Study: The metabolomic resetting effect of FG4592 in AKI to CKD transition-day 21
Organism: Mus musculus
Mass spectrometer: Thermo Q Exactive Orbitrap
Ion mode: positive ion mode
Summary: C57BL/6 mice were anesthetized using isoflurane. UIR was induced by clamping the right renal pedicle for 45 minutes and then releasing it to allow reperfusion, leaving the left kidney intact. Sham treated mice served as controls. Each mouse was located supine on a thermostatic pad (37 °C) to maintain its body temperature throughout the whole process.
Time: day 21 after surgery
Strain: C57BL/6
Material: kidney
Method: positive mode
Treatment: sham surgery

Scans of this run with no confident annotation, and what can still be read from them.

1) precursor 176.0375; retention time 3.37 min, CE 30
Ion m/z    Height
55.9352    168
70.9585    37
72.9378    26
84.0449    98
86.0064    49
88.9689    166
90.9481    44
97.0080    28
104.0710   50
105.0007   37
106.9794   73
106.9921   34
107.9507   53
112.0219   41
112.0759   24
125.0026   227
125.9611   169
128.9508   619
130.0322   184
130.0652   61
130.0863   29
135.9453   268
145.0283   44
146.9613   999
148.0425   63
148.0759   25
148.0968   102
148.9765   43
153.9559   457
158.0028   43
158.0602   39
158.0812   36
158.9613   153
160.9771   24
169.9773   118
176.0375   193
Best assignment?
Ion formula probably C6H10NO3S+. The call may need more than this one scan. Much of the strong signal is not assigned to this ion. The spectrum may be mixed.

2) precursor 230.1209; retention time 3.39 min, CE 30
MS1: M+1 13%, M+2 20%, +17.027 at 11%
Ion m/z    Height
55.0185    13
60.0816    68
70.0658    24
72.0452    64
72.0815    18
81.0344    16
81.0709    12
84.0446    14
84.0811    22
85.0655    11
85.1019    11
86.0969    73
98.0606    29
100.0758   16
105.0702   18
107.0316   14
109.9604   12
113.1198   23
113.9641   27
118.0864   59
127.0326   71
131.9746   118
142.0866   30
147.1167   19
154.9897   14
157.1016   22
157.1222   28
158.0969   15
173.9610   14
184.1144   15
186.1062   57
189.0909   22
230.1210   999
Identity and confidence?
Low-mass fragments fit 157.1222 C9H17O2+, 142.0866 C7H12NO2+, 118.0864 C5H12NO2+, 100.0758 C5H10NO+, 98.0606 C5H8NO+, 86.0969 C5H12N+, 85.1019 C6H13+, 85.0655 C5H9O+, 84.0811 C5H10N+, 84.0446 C4H6NO+, 72.0815 C4H10N+, 70.0658 C4H8N+, 55.0185 C3H3O+. Commonly read as 86.0969 (leucine or isoleucine immonium), 84.0811 (lysine or pipecolate immonium), 70.0658 (proline immonium), though other structures fit.

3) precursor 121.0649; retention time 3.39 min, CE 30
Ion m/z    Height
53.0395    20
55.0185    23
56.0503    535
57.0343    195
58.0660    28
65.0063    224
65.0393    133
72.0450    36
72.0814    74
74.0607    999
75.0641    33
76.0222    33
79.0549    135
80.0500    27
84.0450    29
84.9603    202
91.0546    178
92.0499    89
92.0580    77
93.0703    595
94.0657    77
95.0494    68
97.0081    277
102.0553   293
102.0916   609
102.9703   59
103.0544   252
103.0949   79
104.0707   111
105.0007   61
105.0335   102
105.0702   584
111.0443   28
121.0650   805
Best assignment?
Ion formula probably C8H9O+. The call may need more than this one scan. The spectrum may be mixed.
